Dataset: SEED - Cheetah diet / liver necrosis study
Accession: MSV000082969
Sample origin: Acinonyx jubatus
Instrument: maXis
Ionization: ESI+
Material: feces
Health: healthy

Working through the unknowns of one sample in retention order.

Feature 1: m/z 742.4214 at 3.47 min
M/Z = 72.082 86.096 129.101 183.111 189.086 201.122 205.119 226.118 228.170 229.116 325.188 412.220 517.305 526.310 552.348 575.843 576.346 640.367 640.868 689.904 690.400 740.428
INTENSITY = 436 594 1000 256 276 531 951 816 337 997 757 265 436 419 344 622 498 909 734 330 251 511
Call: Low-mass fragments fit 86.096 C5H12N+, 72.082 C4H10N+. Often a marker: 86.096 (leucine or isoleucine immonium); isomers are possible.

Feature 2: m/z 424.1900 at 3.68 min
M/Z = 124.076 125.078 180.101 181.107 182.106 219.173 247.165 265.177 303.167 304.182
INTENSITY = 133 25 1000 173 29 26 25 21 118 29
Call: Formula candidates: C20H30N3O5S+ (score 0.12, explains 93%).

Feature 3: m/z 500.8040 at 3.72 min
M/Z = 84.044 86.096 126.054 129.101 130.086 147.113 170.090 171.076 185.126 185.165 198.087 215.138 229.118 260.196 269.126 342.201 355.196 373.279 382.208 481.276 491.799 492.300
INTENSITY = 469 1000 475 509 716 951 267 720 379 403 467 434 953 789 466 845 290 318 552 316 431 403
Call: Low-mass fragments fit 86.096 C5H12N+, 84.044 C4H6NO+. Often a marker: 86.096 (leucine or isoleucine immonium), 84.044 (glutamate or glutamine fragment); isomers are possible.

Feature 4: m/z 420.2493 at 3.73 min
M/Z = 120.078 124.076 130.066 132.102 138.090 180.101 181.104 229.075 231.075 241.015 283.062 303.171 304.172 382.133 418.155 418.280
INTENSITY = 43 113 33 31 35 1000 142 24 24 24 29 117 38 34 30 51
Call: Low-mass fragments fit 124.076 C7H10NO+. Formula candidates: C22H34N3O5+ (score 0.14, explains 74%).

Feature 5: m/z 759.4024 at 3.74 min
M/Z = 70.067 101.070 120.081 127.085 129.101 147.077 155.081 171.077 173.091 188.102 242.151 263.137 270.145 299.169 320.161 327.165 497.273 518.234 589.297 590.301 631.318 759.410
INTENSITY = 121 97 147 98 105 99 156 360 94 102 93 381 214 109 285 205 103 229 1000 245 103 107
label = - [C4H9N2O+] [C8H10N+] [C6H11N2O+] [C6H13N2O+] [C5H11N2O3+] [C7H11N2O2+] [C7H11N2O3+] [C7H13N2O3+] [C7H14N3O3+] - - - - - - - - - - - [C36H55N8O10+ (precursor)]
Call: C36H55N8O10+; most likely C36H54N8O10 as [M+H]+. No structure assigned. (p = 0.76)

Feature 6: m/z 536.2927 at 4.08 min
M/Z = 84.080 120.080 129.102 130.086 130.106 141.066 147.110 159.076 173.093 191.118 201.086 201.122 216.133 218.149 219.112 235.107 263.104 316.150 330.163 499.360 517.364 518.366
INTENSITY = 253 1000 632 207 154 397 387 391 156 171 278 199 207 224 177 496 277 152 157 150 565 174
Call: Low-mass fragments fit 120.080 C8H10N+, 84.080 C5H10N+. Often a marker: 120.080 (phenylalanine immonium), 84.080 (lysine or pipecolate immonium); isomers are possible.

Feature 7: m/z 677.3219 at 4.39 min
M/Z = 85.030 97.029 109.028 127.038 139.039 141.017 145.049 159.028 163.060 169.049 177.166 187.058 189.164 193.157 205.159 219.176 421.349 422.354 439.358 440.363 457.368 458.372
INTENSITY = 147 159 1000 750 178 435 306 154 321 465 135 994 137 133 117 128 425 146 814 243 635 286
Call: Low-mass fragments fit 97.029 C5H5O2+.

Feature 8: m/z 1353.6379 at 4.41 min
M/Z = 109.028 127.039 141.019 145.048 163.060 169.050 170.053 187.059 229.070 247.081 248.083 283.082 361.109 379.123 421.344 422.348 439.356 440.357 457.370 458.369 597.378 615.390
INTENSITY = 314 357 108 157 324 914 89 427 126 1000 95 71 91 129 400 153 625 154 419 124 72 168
label = [C6H5O2+] [C6H7O3+] [C6H5O4+] [C6H9O4+] [C6H11O5+] [C8H9O4+] - [C8H11O5+] [C10H13O6+] [C10H15O7+] - [C13H15O7+] [C22H17O5+] [C15H23O11+] [C30H45O+] - [C30H47O2+] - [C30H49O3+] - - -
Call: C63H101O31+; most likely C63H100O31 as [M+H]+. No structure assigned. (p = 0.89).
Structure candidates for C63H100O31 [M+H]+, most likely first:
- CC(=O)OCC1OC(OC2C(O)COC(OC3C(O)C(C)(C)CC4C5=CCC6C7(C)CCC(OC8OC(C(=O)O)C(O)C(O)C8OC8OC(CO)C(O)C(O)C8OC8OC(CO)C(O)C(O)C8O)C(C)(CO)C7CCC6(C)C5(C)CCC43C)C2O)C(O)C(O)C1OC(C)=O (in silico) (0.07)
- CC(=O)OCC1OC(OC2C(O)COC(OC3C(O)C(C)(C)CC4C5=CCC6C7(C)CCC(OC8OC(C(=O)O)C(O)C(O)C8OC8OC(CO)C(O)C(O)C8OC8OC(CO)C(O)C(O)C8O)C(C)(CO)C7CCC6(C)C5(C)CCC43C)C2O)C(O)C(OC(C)=O)C1O (in silico) (0.05)
- not listed (0.88)

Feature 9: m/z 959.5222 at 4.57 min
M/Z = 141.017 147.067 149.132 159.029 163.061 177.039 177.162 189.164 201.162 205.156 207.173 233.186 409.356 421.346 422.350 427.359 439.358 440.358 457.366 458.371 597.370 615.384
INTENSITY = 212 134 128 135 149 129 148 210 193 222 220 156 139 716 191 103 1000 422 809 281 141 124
label = [C6H5O4+] - [C11H17+] [C6H7O5+] - [C6H9O6+] [C13H21+] [C14H21+] [C15H21+] - [C14H23O+] - - [C30H45O+] - [C29H47O2+] [C30H47O2+] - [C30H49O3+] - - [C36H55O8+]
Call: Tentatively CC1OC(OC2C(OC3C(OC4CCC5(C)C(CCC6(C)C5CC=C5C7CC(C)(CO)CC(O)C7(C)CCC56C)C4(C)CO)OC(C(=O)O)C(O)C3O)OC(CO)C(O)C2O)C(O)C(O)C1O or a related isomer (C48H78O19, [M+H]+). (p = 0.52).
Structure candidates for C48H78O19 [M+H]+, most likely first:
- CC1OC(OC2C(OC3C(OC4CCC5(C)C(CCC6(C)C5CC=C5C7CC(C)(CO)CC(O)C7(C)CCC56C)C4(C)CO)OC(C(=O)O)C(O)C3O)OC(CO)C(O)C2O)C(O)C(O)C1O (0.26)
- soyasaponin A3, CC1OC(OC2C(OC3C(OC4CCC5(C)C(CCC6(C)C5CC=C5C7CC(C)(C)C(O)C(O)C7(C)CCC56C)C4(C)CO)OC(C(=O)O)C(O)C3O)OC(CO)C(O)C2O)C(O)C(O)C1O (0.11)
- CC1OC(OC2C(OC3C(OC4CCC5(C)C(CCC6(C)C5CC=C5C7CC(C)(CO)C(C)C(O)C7(C)CCC56C)C4CO)OC(C(=O)O)C(O)C3O)OC(CO)C(O)C2O)C(O)C(O)C1O (0.05)
- not listed (0.58)

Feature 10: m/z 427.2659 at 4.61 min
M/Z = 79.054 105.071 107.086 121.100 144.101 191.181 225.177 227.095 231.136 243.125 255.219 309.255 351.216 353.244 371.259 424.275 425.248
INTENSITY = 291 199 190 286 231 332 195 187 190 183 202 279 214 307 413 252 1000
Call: Low-mass fragments fit 107.086 C8H11+, 105.071 C8H9+, 79.054 C6H7+.

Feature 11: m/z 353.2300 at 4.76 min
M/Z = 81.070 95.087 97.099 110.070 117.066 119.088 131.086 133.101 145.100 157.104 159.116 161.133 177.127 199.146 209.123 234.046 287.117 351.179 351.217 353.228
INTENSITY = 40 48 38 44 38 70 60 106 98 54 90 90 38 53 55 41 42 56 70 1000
label = [C6H9+] - - - - - [C10H11+] [C10H13+] - - [C12H15+] [C12H17+] [C12H17O+] [C15H19+] - - - - - [C18H34NaO5+ (precursor)]
Call: Best ion formula, uncertain: C18H34NaO5+. A better scan would help confirm this. (p = 0.74)

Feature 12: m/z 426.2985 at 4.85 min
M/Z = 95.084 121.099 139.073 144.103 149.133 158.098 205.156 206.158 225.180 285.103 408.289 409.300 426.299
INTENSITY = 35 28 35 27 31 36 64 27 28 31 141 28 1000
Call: Neutral losses: H2O to 408.289. Low-mass fragments fit 149.133 C11H17+.

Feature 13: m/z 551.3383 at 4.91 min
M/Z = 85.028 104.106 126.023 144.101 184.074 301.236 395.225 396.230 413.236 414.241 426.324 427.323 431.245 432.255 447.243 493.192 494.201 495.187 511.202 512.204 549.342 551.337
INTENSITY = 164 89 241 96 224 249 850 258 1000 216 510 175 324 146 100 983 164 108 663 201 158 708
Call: Best ion formula, uncertain: C26H51N2O8S+.

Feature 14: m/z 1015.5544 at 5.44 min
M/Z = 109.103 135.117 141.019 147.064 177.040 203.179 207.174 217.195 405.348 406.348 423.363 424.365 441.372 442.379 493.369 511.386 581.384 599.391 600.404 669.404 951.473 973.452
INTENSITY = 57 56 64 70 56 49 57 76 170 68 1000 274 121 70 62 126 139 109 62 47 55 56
label = - [C10H15+] [C6H5O4+] [C6H11O4+] [C6H9O6+] [C15H23+] [C14H23O+] [C16H25+] [C30H45+] - [C30H47O+] - [C30H49O2+] - - [C26H55O9+] - [C36H55O7+] - - - -
Call: C51H83O20+; most likely C51H82O20 as [M+H]+. No structure assigned. (p = 0.87)

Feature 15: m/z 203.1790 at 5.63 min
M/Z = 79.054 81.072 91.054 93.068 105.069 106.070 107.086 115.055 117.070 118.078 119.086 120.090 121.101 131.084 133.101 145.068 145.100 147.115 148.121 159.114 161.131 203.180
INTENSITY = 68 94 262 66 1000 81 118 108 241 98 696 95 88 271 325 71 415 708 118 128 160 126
label = [C6H7+] - [C7H7+] - [C8H9+ (C7H14 lost)] - [C8H11+ (C7H12 lost)] - [C9H9+ (C6H14 lost)] - [C9H11+ (C6H12 lost)] - [C9H13+ (C6H10 lost)] [C10H11+ (C5H12 lost)] [C10H13+ (C5H10 lost)] - [C11H13+ (C4H10 lost)] [C11H15+ (C4H8 lost)] - - [C12H17+ (C3H6 lost)] [C15H23+ (precursor)]
Call: The ion is C15H23+. A better scan would help confirm this. (p = 0.98)
